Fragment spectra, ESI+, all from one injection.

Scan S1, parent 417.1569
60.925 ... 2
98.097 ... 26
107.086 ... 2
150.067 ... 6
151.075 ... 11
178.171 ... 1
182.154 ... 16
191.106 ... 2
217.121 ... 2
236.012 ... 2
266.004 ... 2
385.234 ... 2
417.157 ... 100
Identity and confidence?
Fragments with one fitting formula: 107.086 C8H11+, 98.097 C6H12N+. It comes off at 10.3 min.

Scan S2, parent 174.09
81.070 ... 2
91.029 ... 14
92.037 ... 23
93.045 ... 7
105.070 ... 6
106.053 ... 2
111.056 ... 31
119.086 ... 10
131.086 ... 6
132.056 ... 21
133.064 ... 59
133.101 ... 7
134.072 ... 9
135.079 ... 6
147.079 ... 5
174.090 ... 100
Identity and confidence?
Fragments with one fitting formula: 132.056 C7H6N3+, 119.086 C9H11+, 105.070 C8H9+. It comes off at 10.4 min.

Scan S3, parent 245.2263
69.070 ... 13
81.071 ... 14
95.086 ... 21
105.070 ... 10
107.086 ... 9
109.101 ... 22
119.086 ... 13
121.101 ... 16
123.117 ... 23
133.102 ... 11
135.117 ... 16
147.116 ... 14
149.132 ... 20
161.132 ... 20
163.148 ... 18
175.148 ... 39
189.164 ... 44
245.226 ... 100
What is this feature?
The ion at 123.117 would be the monomer if this is a proton-bound dimer. Fragments with one fitting formula: 163.148 C12H19+, 161.132 C12H17+, 149.132 C11H17+, 123.117 C9H15+, 119.086 C9H11+, 109.101 C8H13+, 107.086 C8H11+, 105.070 C8H9+, 95.086 C7H11+, 69.070 C5H9+. It comes off at 10.3 min.

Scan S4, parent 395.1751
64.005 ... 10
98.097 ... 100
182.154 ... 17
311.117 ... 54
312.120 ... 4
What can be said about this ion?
Fragments with one fitting formula: 98.097 C6H12N+. It comes off at 10.3 min.

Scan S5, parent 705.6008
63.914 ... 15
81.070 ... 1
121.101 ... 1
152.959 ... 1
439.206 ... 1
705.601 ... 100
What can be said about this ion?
Fragments with one fitting formula: 81.070 C6H9+. It comes off at 10.3 min.

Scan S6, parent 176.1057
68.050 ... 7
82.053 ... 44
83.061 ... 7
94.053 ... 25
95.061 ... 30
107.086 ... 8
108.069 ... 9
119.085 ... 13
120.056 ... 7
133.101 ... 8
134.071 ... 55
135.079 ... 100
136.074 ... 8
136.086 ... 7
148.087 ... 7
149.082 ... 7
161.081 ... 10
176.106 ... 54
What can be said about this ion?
Fragments with one fitting formula: 149.082 C7H9N4+, 148.087 C8H10N3+, 134.071 C7H8N3+, 120.056 C6H6N3+, 119.085 C9H11+, 107.086 C8H11+, 68.050 C4H6N+. It comes off at 10.4 min.

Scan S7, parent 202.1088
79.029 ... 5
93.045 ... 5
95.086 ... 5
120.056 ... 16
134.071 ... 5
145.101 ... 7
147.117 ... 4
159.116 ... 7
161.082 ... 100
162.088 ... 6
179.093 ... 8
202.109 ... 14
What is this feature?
Fragments with one fitting formula: 161.082 C8H9N4+, 120.056 C6H6N3+, 95.086 C7H11+, 93.045 C5H5N2+, 79.029 C4H3N2+. It comes off at 10.3 min.

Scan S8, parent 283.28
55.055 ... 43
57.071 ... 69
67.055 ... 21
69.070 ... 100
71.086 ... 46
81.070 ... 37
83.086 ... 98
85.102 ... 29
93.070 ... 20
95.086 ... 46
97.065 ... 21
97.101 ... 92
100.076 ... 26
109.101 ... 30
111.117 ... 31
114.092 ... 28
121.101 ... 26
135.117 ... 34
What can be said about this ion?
Fragments with one fitting formula: 83.086 C6H11+, 81.070 C6H9+, 71.086 C5H11+, 69.070 C5H9+. It comes off at 10.3 min.

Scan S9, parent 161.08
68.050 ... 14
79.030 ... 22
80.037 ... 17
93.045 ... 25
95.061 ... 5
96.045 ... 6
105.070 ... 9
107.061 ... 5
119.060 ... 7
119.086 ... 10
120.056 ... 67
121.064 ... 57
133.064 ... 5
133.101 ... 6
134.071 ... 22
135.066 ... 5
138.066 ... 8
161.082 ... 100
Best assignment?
Fragments with one fitting formula: 107.061 C6H7N2+, 96.045 C5H6NO+, 95.061 C5H7N2+, 93.045 C5H5N2+, 79.030 C4H3N2+, 68.050 C4H6N+. It comes off at 10.3 min.

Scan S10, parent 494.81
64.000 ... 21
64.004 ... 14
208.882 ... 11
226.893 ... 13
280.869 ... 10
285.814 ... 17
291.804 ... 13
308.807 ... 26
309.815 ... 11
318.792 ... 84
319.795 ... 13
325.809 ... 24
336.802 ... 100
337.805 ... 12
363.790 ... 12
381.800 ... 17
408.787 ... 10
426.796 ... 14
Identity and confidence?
Likely inorganic or metal-containing ion. It comes off at 10.3 min.

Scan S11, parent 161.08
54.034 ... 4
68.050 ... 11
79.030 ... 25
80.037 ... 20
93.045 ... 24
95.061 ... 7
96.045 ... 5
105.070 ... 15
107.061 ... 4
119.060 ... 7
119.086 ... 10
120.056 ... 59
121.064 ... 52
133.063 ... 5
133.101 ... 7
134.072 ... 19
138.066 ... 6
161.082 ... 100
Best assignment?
Fragments with one fitting formula: 107.061 C6H7N2+, 96.045 C5H6NO+, 95.061 C5H7N2+, 93.045 C5H5N2+, 79.030 C4H3N2+. It comes off at 10.4 min.

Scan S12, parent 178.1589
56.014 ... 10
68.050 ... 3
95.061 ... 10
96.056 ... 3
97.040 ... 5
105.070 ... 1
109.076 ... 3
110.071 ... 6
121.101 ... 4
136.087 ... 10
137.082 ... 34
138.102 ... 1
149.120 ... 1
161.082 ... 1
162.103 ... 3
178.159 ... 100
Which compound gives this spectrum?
Fragments with one fitting formula: 68.050 C4H6N+. It comes off at 10.3 min.

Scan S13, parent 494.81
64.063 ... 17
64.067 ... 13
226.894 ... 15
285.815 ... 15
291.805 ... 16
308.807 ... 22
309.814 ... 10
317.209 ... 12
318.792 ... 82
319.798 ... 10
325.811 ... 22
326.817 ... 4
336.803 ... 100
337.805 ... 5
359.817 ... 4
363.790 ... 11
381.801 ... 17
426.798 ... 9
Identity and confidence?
Likely inorganic or metal-containing ion. It comes off at 10.3 min.

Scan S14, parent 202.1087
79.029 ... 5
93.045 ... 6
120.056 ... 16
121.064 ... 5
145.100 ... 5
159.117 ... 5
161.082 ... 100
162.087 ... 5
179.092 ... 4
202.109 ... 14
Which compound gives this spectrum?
Fragments with one fitting formula: 161.082 C8H9N4+, 120.056 C6H6N3+, 93.045 C5H5N2+, 79.029 C4H3N2+. It comes off at 10.4 min.

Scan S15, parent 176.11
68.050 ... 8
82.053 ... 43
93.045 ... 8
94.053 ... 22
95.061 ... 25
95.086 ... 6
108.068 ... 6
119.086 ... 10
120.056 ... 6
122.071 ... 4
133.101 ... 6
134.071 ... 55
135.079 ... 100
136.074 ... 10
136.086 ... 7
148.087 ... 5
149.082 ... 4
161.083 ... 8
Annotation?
Not annotated. It comes off at 10.3 min.

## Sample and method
Organism: Euphorbiaceae
MS platform: Q-Exactive Plus
Study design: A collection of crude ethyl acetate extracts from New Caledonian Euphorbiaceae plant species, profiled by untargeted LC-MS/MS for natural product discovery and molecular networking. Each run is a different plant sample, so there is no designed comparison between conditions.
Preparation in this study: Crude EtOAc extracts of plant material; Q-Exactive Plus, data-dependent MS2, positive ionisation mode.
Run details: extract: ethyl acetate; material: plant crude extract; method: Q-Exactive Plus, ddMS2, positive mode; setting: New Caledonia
Data set: New Caledonian Euphorbiaceae part1
Accession: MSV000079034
